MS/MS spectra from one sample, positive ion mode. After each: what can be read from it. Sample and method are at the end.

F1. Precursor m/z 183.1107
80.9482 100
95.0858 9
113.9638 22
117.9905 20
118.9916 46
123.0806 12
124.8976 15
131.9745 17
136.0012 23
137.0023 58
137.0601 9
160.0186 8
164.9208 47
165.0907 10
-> Unassigned. RT = 0.6 min

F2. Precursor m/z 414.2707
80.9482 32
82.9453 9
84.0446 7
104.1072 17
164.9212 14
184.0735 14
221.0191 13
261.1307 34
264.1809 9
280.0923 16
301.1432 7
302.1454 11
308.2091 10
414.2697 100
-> Low-mass fragments fit 104.1072 C5H14NO+, 84.0446 C4H6NO+. Commonly read as 104.1072 (choline), 84.0446 (glutamate or glutamine fragment), though other structures fit. RT = 0.6 min

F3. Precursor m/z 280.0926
84.0812 8 C5H10N+
86.0967 15 C5H12N+
104.1072 70 C5H14NO+
124.0759 6 C7H10NO+
128.1071 10 C7H14NO+
146.1176 7 C7H16NO2+
204.1601 27
218.1376 8
221.0191 100 C5H11NaO6P+ (loss of C3H9N)
241.1004 7
248.1127 14
257.1139 6
262.1084 6
280.0912 34 C8H20NNaO6P+ (precursor)
-> [M+Na]+ of C8H20NO6P; best candidate, uncertain: Glycero-3-phosphocholine, C[N+](C)(C)CCOP(=O)([O-])OCC(O)CO. Likely class: Glycerophospholipids. RT = 0.6 min.
Chance of each structure for C8H20NO6P [M+Na]+: Glycero-3-phosphocholine, C[N+](C)(C)CCOP(=O)([O-])OCC(O)CO, p=61% | beta-glycerylphosphocholine, C[N+](C)(C)CCOP(=O)([O-])OC(CO)CO, p=8% | none of these, p=31%

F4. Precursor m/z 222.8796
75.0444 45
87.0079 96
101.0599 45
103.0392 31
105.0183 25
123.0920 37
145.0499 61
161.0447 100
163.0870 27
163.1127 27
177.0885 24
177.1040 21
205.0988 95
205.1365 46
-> No confident match or formula. RT = 0.7 min

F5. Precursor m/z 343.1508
193.0975 2 C10H13N2O2+
247.1083 2 C13H15N2O3+ (loss of C2H8O4)
253.1187 3 C12H17N2O4+ (loss of C3H6O3)
255.0981 6 C11H15N2O5+ (loss of C4H8O2)
261.1316 14
263.1377 5
282.1216 6 C13H18N2O5+•
283.1295 6 C13H19N2O5+ (loss of C2H4O2)
284.1373 2 C13H20N2O5+•
297.1088 10 C13H17N2O6+ (loss of C2H6O)
297.1451 11 C14H21N2O5+ (loss of CH2O2)
310.1166 6 C14H18N2O6+•
328.1272 8 C14H20N2O7+•
343.1509 100 C15H23N2O7+ (precursor)
-> Ion C15H23N2O7+, likely [M+H]+ of C15H22N2O7; structure open. Likely class: Carboxylic acids and derivatives. RT = 0.7 min

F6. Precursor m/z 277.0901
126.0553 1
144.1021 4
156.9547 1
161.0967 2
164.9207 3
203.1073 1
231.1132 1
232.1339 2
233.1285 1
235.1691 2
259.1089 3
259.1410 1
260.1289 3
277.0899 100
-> Low-mass fragments fit 126.0553 C6H8NO2+. RT = 0.7 min

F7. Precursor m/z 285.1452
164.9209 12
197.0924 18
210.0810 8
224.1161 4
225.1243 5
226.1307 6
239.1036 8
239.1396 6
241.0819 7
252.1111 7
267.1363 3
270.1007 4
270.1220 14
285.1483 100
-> Mass differences fit CH2O2 to 239.1396, C2H6O to 239.1036, C2H4O2 to 225.1243. RT = 0.7 min

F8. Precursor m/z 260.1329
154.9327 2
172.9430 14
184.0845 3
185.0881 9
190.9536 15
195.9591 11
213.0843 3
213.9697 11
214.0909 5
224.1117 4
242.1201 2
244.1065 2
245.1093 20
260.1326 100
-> Best ion formula, uncertain: C11H19N2O5+. What was isolated is the M+1 isotope of that ion. RT = 0.8 min

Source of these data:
Source given for the study: environmental samples
MS platform: Q Exactive
Sample: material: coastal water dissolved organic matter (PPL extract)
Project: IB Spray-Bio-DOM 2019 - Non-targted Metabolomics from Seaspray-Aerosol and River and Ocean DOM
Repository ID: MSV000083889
